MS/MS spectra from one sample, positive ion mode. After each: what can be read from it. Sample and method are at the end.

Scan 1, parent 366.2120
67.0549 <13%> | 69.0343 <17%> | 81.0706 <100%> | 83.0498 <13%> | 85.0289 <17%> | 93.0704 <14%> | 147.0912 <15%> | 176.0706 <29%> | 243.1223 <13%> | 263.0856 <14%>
Ion formula probably C16H32NO8+. Estimated probability 0.63. Energy setting: 27.5.
Peak assignments: 67.0549 C5H7+; 69.0343 C4H5O+; 81.0706 C6H9+; 83.0498 C5H7O+; 85.0289 C4H5O2+; 93.0704 C7H9+; 176.0706 C10H10NO2+

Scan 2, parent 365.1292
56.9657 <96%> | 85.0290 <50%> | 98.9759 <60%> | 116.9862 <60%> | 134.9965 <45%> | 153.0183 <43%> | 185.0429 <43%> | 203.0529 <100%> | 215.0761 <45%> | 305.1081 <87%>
Precursor loses C2H4O2 to 305.1081. Small ions: 85.0290 C4H5O2+. Energy setting: 27.5.

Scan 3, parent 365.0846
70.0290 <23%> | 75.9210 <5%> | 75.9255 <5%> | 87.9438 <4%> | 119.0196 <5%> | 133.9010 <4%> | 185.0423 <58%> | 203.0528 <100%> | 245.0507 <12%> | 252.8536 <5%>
Small ions: 70.0290 C3H4NO+. Energy setting: 27.5.

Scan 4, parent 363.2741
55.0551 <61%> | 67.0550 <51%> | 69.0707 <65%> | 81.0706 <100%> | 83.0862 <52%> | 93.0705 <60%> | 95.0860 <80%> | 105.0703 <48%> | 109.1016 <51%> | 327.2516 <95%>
Probably MG 16:0;O2, C19H38O6, as [M+H]+. Estimated probability 0.79. Energy setting: 27.5.
Peak assignments: 55.0551 C4H7+; 67.0550 C5H7+; 69.0707 C5H9+; 81.0706 C6H9+; 83.0862 C6H11+; 93.0705 C7H9+; 95.0860 C7H11+; 105.0703 C8H9+; 109.1016 C8H13+

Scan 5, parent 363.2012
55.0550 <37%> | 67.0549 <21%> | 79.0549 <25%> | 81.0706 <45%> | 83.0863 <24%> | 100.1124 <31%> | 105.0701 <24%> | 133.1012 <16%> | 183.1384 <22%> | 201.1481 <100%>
Ion C17H31O8+, likely [M+H]+ of C17H30O8; structure open. Estimated probability 0.79. Energy setting: 27.5.
Peak assignments: 55.0550 C4H7+; 67.0549 C5H7+; 79.0549 C6H7+; 81.0706 C6H9+; 83.0863 C6H11+; 105.0701 C8H9+; 133.1012 C10H13+; 183.1384 C11H19O2+; 201.1481 C11H21O3+

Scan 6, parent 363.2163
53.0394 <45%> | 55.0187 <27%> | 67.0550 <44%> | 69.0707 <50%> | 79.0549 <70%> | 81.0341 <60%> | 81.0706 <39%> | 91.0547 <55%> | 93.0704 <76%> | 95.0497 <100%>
Ion C21H31O5+, likely [M+H]+ of C21H30O5; structure open. Estimated probability 0.72. Energy setting: 27.5.
Peak assignments: 53.0394 C4H5+; 55.0187 C3H3O+; 67.0550 C5H7+; 69.0707 C5H9+; 79.0549 C6H7+; 81.0341 C5H5O+; 81.0706 C6H9+; 91.0547 C7H7+; 93.0704 C7H9+; 95.0497 C6H7O+

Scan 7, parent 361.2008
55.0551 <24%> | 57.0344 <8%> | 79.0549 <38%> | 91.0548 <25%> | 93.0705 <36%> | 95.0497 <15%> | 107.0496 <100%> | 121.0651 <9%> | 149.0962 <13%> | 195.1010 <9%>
Ion C21H29O5+, likely [M+H]+ of C21H28O5; structure open. Estimated probability 0.89. Energy setting: 27.5.
Peak assignments: 55.0551 C4H7+; 57.0344 C3H5O+; 79.0549 C6H7+; 91.0548 C7H7+; 93.0705 C7H9+; 95.0497 C6H7O+; 107.0496 C7H7O+; 121.0651 C8H9O+; 149.0962 C10H13O+; 195.1010 C11H15O3+
Ranked candidates for C21H28O5 [M+H]+: 0.26 Cinerin ii, CC=CCC1=C(C)C(OC(=O)C2C(C=C(C)C(=O)OC)C2(C)C)CC1=O; 0.74 not listed

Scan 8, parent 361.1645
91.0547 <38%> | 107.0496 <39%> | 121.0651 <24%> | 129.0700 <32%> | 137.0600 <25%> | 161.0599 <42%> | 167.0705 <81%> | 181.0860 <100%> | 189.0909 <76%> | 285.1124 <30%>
Possibly a dimer of the ion at 181.0860. Small ions: 167.0705 C9H11O3+, 137.0600 C8H9O2+, 129.0700 C10H9+, 121.0651 C8H9O+, 107.0496 C7H7O+, 91.0547 C7H7+. Often a marker: 91.0547 (benzyl or tropylium); isomers are possible. Energy setting: 27.5.

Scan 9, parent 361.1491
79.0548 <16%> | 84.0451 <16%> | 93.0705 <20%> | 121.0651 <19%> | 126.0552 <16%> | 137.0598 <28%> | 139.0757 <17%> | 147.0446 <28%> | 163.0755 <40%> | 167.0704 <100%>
Small ions: 167.0704 C9H11O3+, 139.0757 C8H11O2+, 137.0598 C8H9O2+, 126.0552 C6H8NO2+, 121.0651 C8H9O+, 93.0705 C7H9+. Energy setting: 27.5.

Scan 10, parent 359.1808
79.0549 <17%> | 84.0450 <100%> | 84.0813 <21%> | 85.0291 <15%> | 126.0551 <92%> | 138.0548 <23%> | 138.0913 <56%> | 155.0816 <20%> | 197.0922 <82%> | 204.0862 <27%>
Ion formula probably C16H27N2O7+. Estimated probability 0.61. Energy setting: 27.5.
Peak assignments: 79.0549 C6H7+; 84.0450 C4H6NO+; 84.0813 C5H10N+; 85.0291 C4H5O2+; 126.0551 C6H8NO2+; 138.0548 C7H8NO2+; 138.0913 C8H12NO+; 155.0816 C7H11N2O2+; 197.0922 C9H13N2O3+; 204.0862 C8H14NO5+
Ranked candidates for C16H23NO7 [M+NH4]+: 0.13 CC(=O)NC1C(OCCc2ccc(O)cc2)OC(CO)C(O)C1O; 0.87 not listed

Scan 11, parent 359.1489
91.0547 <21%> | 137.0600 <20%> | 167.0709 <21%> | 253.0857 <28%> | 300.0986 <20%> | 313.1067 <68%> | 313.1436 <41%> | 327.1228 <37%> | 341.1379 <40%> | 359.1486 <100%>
[M+H]+ of C20H22O6; a weak lead is COc1cc(-c2cc3cc(CCCO)cc(OC)c3o2)cc(OC)c1O or something close to it. Estimated probability 0.51. Energy setting: 27.5.
Peak assignments: 91.0547 C7H7+; 137.0600 C8H9O2+; 167.0709 C9H11O3+; 253.0857 C16H13O3+; 300.0986 C17H16O5+•; 313.1067 C18H17O5+ (loss of C2H6O); 313.1436 C19H21O4+ (loss of CH2O2); 327.1228 C19H19O5+ (loss of CH4O); 341.1379 C20H21O5+ (loss of H2O); 359.1486 C20H23O6+ (precursor)
Ranked candidates for C20H22O6 [M+H]+: 0.44 COc1cc(-c2cc3cc(CCCO)cc(OC)c3o2)cc(OC)c1O; 0.56 not listed

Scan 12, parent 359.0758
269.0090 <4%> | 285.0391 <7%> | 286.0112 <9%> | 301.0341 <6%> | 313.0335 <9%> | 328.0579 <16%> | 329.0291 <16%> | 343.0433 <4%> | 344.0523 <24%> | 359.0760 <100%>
[M+H]+ of C18H14O8; a weak lead is COc1cc2c(=O)oc3c(OC)c(OC)cc4c(=O)oc(c1OC)c2c34 or something close to it. Estimated probability 0.51. Energy setting: 27.5.
Peak assignments: 285.0391 C15H9O6+ (loss of C3H6O2); 301.0341 C15H9O7+ (loss of C3H6O); 328.0579 C17H12O7+•; 329.0291 C16H9O8+ (loss of C2H6); 344.0523 C17H12O8+•; 359.0760 C18H15O8+ (precursor)
Ranked candidates for C18H14O8 [M+H]+: 0.14 COc1cc2c(=O)oc3c(OC)c(OC)cc4c(=O)oc(c1OC)c2c34; 0.86 not listed

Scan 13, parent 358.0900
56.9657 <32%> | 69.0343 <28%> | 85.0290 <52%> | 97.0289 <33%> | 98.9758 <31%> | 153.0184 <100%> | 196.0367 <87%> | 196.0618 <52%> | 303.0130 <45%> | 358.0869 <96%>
Precursor loses C6H10O5 to 196.0367. Small ions: 97.0289 C5H5O2+, 85.0290 C4H5O2+. Energy setting: 27.5.

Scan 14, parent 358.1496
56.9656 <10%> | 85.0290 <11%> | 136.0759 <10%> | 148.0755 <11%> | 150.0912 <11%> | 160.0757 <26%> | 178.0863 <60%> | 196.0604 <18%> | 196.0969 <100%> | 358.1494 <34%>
Ion C16H24NO8+, likely [M+H]+ of C16H23NO8; structure open. Estimated probability 0.89. Energy setting: 27.5.
Peak assignments: 85.0290 C4H5O2+; 136.0759 C8H10NO+; 148.0755 C9H10NO+; 150.0912 C9H12NO+; 160.0757 C10H10NO+; 178.0863 C10H12NO2+; 196.0604 C9H10NO4+; 196.0969 C10H14NO3+; 358.1494 C16H24NO8+ (precursor)

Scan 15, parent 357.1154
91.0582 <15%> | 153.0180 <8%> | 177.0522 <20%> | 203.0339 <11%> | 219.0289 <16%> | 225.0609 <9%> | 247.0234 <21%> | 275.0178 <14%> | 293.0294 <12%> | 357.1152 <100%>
Precursor loses C6H12O6 to 177.0522. Energy setting: 27.5.

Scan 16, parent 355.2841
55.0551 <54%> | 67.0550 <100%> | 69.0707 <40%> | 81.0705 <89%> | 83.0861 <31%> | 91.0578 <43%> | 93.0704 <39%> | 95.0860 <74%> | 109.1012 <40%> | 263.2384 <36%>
Small ions: 109.1012 C8H13+, 95.0860 C7H11+, 93.0704 C7H9+, 83.0861 C6H11+. Energy setting: 27.5.

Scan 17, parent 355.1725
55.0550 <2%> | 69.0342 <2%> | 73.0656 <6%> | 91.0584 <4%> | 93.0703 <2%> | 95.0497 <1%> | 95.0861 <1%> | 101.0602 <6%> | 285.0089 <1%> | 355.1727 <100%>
Ion formula probably C16H28NaO7+. Estimated probability 0.57. Energy setting: 27.5.
Peak assignments: 55.0550 C4H7+; 69.0342 C4H5O+; 73.0656 C4H9O+; 93.0703 C7H9+; 95.0497 C6H7O+; 95.0861 C7H11+; 101.0602 C5H9O2+; 355.1727 C16H28NaO7+ (precursor)

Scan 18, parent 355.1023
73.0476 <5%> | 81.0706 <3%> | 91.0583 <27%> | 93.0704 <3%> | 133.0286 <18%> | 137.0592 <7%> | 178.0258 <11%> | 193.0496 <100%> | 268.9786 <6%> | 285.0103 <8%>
[M+H]+ of C16H18O9; a weak lead is Scopolin, COc1cc2ccc(=O)oc2cc1OC1OC(CO)C(O)C(O)C1O or something close to it. Estimated probability 0.59. Energy setting: 27.5.
Peak assignments: 133.0286 C8H5O2+; 137.0592 C8H9O2+; 178.0258 C9H6O4+•; 193.0496 C10H9O4+
Ranked candidates for C16H18O9 [M+H]+: 0.59 Scopolin, COc1cc2ccc(=O)oc2cc1OC1OC(CO)C(O)C(O)C1O; 0.05 Magnolioside, COc1cc2oc(=O)ccc2cc1OC1OC(CO)C(O)C(O)C1O; 0.36 not listed

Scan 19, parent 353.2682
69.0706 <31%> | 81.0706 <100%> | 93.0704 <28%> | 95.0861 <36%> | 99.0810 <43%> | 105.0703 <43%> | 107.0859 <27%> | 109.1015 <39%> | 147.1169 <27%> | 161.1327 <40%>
Ion C21H37O4+, likely [M+H]+ of C21H36O4; structure open. Estimated probability 0.84. Energy setting: 27.5.
Peak assignments: 69.0706 C5H9+; 81.0706 C6H9+; 93.0704 C7H9+; 95.0861 C7H11+; 99.0810 C6H11O+; 105.0703 C8H9+; 107.0859 C8H11+; 109.1015 C8H13+; 147.1169 C11H15+; 161.1327 C12H17+
Ranked candidates for C21H36O4 [M+H]+: 0.16 CCC1OC(=O)C(C)C(O)C(C)C(C)C(C)CCC(=O)C(C)=CC1C; 0.14 CCC1OC(=O)C(C)CC(C)C(O)C(C)CC(C)C(=O)C(C)=CC1C; 0.09 CCC1OC(=O)C(C)C(O)C(C)CC(C)CC(C)C(=O)C(C)=CC1C; 0.05 CC1=CCCOC(=O)CC(O)C(C)(C)C(=O)C(C)CC(C)CC(C)C1; 0.03 CC1=CC(C)COC(=O)CC(O)C(C)(C)C(=O)C(C)CC(C)CCC1; 0.53 not listed

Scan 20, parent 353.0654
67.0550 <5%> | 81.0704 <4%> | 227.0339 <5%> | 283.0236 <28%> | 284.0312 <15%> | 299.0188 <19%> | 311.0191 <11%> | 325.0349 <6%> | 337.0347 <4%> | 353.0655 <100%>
Ion formula probably C19H13O7+. Estimated probability 0.70. Energy setting: 27.5.
Peak assignments: 227.0339 C13H7O4+; 284.0312 C15H8O6+•; 325.0349 C17H9O7+ (loss of C2H4); 353.0655 C19H13O7+ (precursor)

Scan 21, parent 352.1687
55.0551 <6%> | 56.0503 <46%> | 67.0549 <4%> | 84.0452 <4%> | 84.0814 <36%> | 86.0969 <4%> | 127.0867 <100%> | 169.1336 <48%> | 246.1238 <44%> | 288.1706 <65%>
Tentative formulas, best first: C17H26N3O3S+ 0.71. Top candidate: [M+H]+ of C17H25N3O3S. Assuming C17H26N3O3S+: assigned ions: 288.1706 C16H22N3O2+, 246.1238 C13H16N3O2+, 169.1336 C9H17N2O+, 127.0867 C6H11N2O+, 84.0814 C5H10N+, 67.0549 C5H7+, 56.0503 C3H6N+, 55.0551 C4H7+. Energy setting: 27.5.

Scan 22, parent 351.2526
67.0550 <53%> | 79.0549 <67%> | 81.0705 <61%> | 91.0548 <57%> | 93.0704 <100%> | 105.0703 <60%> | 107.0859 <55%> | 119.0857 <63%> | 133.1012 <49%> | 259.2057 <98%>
Ion C21H35O4+, likely [M+H]+ of C21H34O4; structure open. Estimated probability 0.93. Energy setting: 27.5.
Peak assignments: 67.0550 C5H7+; 79.0549 C6H7+; 81.0705 C6H9+; 91.0548 C7H7+; 93.0704 C7H9+; 105.0703 C8H9+; 107.0859 C8H11+; 119.0857 C9H11+; 133.1012 C10H13+; 259.2057 C18H27O+ (loss of C3H8O3)

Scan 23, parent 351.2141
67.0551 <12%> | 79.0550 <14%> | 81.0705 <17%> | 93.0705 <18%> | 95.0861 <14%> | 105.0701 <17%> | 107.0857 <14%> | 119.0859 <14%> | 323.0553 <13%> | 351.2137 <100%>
Ion formula probably C18H32NaO5+. The call may need more than this one scan. Estimated probability 0.63. Energy setting: 27.5.
Peak assignments: 67.0551 C5H7+; 79.0550 C6H7+; 81.0705 C6H9+; 93.0705 C7H9+; 95.0861 C7H11+; 105.0701 C8H9+; 107.0857 C8H11+; 119.0859 C9H11+; 351.2137 C18H32NaO5+ (precursor)

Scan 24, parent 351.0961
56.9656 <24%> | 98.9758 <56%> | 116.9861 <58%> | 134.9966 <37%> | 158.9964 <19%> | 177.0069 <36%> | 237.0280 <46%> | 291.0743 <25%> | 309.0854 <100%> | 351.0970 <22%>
Reads as calcium adduct ion (CaC12H23O9+). Estimated probability 0.72. Energy setting: 27.5.

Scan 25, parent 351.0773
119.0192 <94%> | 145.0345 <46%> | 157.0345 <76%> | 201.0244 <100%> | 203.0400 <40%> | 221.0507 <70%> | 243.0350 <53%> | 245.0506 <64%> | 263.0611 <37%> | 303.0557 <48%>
Not annotated. Energy setting: 27.5.

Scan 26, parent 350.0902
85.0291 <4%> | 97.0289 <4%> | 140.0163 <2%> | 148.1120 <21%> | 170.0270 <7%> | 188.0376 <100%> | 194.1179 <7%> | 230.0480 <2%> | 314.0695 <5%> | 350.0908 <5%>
Ion C13H20NO8S+, likely [M+H]+ of C13H19NO8S; structure open. Estimated probability 0.82. Energy setting: 27.5.
Peak assignments: 85.0291 C4H5O2+; 97.0289 C5H5O2+; 148.1120 C10H14N+; 170.0270 C7H8NO2S+; 188.0376 C7H10NO3S+; 194.1179 C11H16NO2+; 314.0695 C13H16NO6S+ (loss of 2 H2O); 350.0908 C13H20NO8S+ (precursor)

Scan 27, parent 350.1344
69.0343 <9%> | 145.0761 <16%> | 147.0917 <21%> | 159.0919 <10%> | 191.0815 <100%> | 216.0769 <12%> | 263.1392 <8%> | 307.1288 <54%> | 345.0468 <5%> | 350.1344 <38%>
Ion C16H20N3O6+, likely [M+H]+ of C16H19N3O6; structure open. Estimated probability 0.75. Energy setting: 27.5.
Peak assignments: 69.0343 C4H5O+; 145.0761 C9H9N2+; 147.0917 C9H11N2+; 159.0919 C10H11N2+; 191.0815 C10H11N2O2+; 216.0769 C11H10N3O2+; 263.1392 C14H19N2O3+ (loss of C2HNO3); 307.1288 C15H19N2O5+ (loss of HNCO); 350.1344 C16H20N3O6+ (precursor)

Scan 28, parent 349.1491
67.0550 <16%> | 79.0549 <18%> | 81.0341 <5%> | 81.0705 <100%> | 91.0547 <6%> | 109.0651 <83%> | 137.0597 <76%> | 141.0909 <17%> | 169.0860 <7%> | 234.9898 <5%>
Ion C15H25O9+, likely [M+H]+ of C15H24O9; structure open. Estimated probability 0.85. Energy setting: 27.5.
Peak assignments: 67.0550 C5H7+; 79.0549 C6H7+; 81.0341 C5H5O+; 81.0705 C6H9+; 91.0547 C7H7+; 109.0651 C7H9O+; 137.0597 C8H9O2+; 141.0909 C8H13O2+; 169.0860 C9H13O3+

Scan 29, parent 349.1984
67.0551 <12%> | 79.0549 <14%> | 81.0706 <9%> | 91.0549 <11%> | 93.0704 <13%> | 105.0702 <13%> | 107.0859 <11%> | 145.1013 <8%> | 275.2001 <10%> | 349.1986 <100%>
Ion C18H30NaO5+, likely [M+Na]+ of C18H30O5; structure open. Estimated probability 0.80. Energy setting: 27.5.
Peak assignments: 67.0551 C5H7+; 79.0549 C6H7+; 81.0706 C6H9+; 91.0549 C7H7+; 93.0704 C7H9+; 105.0702 C8H9+; 107.0859 C8H11+; 145.1013 C11H13+; 275.2001 C18H27O2+ (loss of H3NaO3); 349.1986 C18H30NaO5+ (precursor)

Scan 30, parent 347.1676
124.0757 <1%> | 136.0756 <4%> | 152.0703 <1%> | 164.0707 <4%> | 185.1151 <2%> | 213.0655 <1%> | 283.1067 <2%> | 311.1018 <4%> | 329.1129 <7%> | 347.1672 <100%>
Precursor loses C6H10O5 to 185.1151. Small ions: 152.0703 C8H10NO2+, 136.0756 C8H10NO+, 124.0757 C7H10NO+. Often a marker: 136.0756 (tyrosine immonium); isomers are possible. Energy setting: 27.5.

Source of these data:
Species named by the depositors: Triadica sebifera
Acquired on: Q Exactive
Project: Reference metabolome of Triadica sebifera, several tissues, redundant spectra removed
